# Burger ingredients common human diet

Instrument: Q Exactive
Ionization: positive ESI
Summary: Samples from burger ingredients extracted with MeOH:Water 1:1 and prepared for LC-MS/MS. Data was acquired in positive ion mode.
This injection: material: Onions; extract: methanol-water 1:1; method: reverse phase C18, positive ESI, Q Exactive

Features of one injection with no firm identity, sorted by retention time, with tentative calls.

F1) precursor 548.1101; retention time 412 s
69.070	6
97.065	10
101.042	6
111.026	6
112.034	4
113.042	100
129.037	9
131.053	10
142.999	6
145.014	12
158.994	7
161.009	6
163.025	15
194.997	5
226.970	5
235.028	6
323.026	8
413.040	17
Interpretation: Small ions: 97.065 C6H9O+, 69.070 C5H9+.

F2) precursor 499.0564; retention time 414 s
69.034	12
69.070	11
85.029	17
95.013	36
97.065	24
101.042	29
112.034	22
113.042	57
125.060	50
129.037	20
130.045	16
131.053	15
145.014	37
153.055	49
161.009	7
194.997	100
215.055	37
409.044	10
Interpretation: Small ions: 153.055 C8H9O3+, 125.060 C7H9O2+, 97.065 C6H9O+, 95.013 C5H3O2+, 85.029 C4H5O2+, 69.070 C5H9+, 69.034 C4H5O+.

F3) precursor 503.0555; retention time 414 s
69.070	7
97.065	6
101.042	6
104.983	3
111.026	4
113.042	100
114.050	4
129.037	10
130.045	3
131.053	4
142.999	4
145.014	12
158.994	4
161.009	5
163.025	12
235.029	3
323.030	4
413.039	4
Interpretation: Small ions: 97.065 C6H9O+, 69.070 C5H9+.

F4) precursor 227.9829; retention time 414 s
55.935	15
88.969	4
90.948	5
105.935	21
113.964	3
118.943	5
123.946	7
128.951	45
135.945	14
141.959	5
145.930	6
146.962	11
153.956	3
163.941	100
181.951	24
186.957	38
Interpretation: Likely inorganic or metal-containing ion. Estimated probability 0.80.

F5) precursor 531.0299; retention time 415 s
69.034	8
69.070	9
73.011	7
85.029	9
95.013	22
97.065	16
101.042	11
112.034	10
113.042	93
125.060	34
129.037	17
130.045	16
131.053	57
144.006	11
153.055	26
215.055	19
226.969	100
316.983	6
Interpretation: Small ions: 153.055 C8H9O3+, 125.060 C7H9O2+, 97.065 C6H9O+, 95.013 C5H3O2+, 85.029 C4H5O2+, 69.070 C5H9+, 69.034 C4H5O+.

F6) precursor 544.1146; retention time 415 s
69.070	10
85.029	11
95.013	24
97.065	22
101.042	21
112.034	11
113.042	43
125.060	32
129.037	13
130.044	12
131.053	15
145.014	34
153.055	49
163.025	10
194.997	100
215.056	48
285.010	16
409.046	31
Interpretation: Tentative formulas, best first: C26H23N3NaO7S+ (100% of fragment height). Small ions: 153.055 C8H9O3+, 125.060 C7H9O2+, 97.065 C6H9O+, 95.013 C5H3O2+, 85.029 C4H5O2+, 69.070 C5H9+.

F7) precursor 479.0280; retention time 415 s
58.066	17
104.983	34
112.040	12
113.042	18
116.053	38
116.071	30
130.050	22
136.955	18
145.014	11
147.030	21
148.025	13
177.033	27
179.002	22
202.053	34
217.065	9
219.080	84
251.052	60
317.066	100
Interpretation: Small ions: 130.050 C5H8NO3+, 116.071 C5H10NO2+, 112.040 C5H6NO2+, 58.066 C3H8N+.

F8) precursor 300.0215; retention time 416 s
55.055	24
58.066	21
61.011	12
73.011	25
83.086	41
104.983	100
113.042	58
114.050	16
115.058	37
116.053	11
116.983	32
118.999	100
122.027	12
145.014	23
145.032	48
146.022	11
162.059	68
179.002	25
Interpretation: Tentative formulas, best first: C8H14NO7S2+ (100% of fragment height). Small ions: 83.086 C6H11+, 58.066 C3H8N+, 55.055 C4H7+.

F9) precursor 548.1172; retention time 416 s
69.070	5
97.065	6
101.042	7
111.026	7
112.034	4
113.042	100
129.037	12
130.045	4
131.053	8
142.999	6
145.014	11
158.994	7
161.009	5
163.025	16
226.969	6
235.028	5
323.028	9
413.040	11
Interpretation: Small ions: 145.014 C5H5O5+, 97.065 C6H9O+.

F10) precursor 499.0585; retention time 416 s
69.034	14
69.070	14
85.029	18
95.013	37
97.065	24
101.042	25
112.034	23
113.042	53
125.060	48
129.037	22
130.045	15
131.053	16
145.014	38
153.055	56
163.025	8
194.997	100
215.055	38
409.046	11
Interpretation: Small ions: 153.055 C8H9O3+, 125.060 C7H9O2+, 97.065 C6H9O+, 95.013 C5H3O2+, 85.029 C4H5O2+, 69.070 C5H9+, 69.034 C4H5O+.

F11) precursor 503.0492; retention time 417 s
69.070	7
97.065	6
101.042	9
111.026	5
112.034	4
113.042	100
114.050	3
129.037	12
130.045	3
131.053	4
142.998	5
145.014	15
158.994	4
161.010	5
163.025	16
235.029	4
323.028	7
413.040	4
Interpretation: Small ions: 97.065 C6H9O+, 69.070 C5H9+.

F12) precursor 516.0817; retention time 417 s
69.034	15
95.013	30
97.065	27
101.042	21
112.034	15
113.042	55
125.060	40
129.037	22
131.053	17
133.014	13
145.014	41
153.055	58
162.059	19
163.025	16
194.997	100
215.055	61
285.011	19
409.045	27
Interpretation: Tentative formulas, best first: C17H26NO13S2+ (100% of fragment height). Small ions: 153.055 C8H9O3+, 125.060 C7H9O2+, 97.065 C6H9O+, 95.013 C5H3O2+, 69.034 C4H5O+.

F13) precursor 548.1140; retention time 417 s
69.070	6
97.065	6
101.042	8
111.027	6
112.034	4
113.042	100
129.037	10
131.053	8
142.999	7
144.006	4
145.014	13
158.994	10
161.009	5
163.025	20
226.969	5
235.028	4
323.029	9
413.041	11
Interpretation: Small ions: 145.014 C5H5O5+, 97.065 C6H9O+, 69.070 C5H9+.

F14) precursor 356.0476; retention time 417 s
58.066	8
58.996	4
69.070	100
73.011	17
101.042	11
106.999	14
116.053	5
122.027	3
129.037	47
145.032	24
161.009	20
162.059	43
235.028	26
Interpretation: Small ions: 69.070 C5H9+, 58.066 C3H8N+.

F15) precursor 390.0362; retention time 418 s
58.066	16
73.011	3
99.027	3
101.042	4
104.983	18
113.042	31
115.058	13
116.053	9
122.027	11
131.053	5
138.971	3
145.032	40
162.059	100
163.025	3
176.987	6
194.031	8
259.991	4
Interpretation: Small ions: 58.066 C3H8N+.

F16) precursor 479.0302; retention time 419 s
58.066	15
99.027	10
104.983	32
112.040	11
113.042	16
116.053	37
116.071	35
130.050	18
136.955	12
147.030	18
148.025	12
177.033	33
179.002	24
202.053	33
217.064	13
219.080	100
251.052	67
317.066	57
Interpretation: Small ions: 130.050 C5H8NO3+, 116.071 C5H10NO2+, 112.040 C5H6NO2+, 58.066 C3H8N+.

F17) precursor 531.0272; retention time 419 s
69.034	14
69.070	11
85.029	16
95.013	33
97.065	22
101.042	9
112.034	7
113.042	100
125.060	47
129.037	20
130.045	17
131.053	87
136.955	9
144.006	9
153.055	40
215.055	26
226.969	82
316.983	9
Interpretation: Small ions: 153.055 C8H9O3+, 125.060 C7H9O2+, 97.065 C6H9O+, 95.013 C5H3O2+, 85.029 C4H5O2+, 69.070 C5H9+, 69.034 C4H5O+.

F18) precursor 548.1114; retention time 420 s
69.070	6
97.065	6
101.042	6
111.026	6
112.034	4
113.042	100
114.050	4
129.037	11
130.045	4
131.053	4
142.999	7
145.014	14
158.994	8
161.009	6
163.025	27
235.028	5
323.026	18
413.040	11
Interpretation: Small ions: 97.065 C6H9O+, 69.070 C5H9+.

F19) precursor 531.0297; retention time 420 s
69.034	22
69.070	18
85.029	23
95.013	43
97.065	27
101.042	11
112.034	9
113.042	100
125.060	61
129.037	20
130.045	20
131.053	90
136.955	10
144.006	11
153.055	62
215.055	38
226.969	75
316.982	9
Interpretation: Small ions: 153.055 C8H9O3+, 125.060 C7H9O2+, 97.065 C6H9O+, 95.013 C5H3O2+, 85.029 C4H5O2+, 69.070 C5H9+, 69.034 C4H5O+.

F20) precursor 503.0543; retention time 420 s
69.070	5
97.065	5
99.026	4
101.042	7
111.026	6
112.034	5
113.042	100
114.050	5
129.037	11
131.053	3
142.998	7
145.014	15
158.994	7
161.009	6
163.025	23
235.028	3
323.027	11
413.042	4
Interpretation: Small ions: 142.998 C5H3O5+, 97.065 C6H9O+, 69.070 C5H9+.

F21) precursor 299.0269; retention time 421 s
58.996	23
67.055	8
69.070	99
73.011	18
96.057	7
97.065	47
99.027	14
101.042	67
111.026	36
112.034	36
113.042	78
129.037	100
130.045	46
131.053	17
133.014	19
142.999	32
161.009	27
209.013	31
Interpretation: Tentative formulas, best first: C10H11N4O3S2+ (100% of fragment height). Top candidate: [M+H]+ of C10H10N4O3S2. If C10H11N4O3S2+: peaks explained: 209.013 C7H5N4O2S+, 142.999 C6H7S2+, 129.037 C6H9OS+, 113.042 C6H9S+, 111.026 C6H7S+, 99.027 C5H7S+, 97.065 C6H9O+, 73.011 C3H5S+, 67.055 C5H7+, 58.996 C2H3S+.

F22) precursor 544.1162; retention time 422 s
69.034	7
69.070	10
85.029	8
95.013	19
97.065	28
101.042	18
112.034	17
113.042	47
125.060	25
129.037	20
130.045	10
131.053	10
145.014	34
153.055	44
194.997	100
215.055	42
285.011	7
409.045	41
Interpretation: Tentative formulas, best first: C19H30NO13S2+ (100% of fragment height). If C19H30NO13S2+: fragment formulas: 409.045 C14H17O12S+, 285.011 C8H13O7S2+, 194.997 C5H7O6S+, 153.055 C8H9O3+, 131.053 C6H11OS+, 129.037 C6H9OS+, 125.060 C7H9O2+, 113.042 C6H9S+, 101.042 C5H9S+, 97.065 C6H9O+, 95.013 C5H3O2+, 85.029 C4H5O2+, 69.070 C5H9+, 69.034 C4H5O+.

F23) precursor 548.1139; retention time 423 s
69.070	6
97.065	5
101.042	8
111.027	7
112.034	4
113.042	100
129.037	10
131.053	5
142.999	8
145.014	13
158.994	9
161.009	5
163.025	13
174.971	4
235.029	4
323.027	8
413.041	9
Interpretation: Small ions: 97.065 C6H9O+, 69.070 C5H9+.

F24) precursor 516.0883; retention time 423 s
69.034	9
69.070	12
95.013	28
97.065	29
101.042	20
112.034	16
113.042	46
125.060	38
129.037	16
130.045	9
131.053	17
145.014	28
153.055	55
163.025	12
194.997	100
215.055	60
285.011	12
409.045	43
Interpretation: Tentative formulas, best first: C23H22N3O7S2+ (100% of fragment height). Small ions: 153.055 C8H9O3+, 125.060 C7H9O2+, 97.065 C6H9O+, 95.013 C5H3O2+, 69.070 C5H9+, 69.034 C4H5O+.

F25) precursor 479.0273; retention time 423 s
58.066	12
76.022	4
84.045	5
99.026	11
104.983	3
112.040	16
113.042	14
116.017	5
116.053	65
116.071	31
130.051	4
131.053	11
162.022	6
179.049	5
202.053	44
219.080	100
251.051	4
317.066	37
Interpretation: Small ions: 116.071 C5H10NO2+, 112.040 C5H6NO2+, 84.045 C4H6NO+, 58.066 C3H8N+.
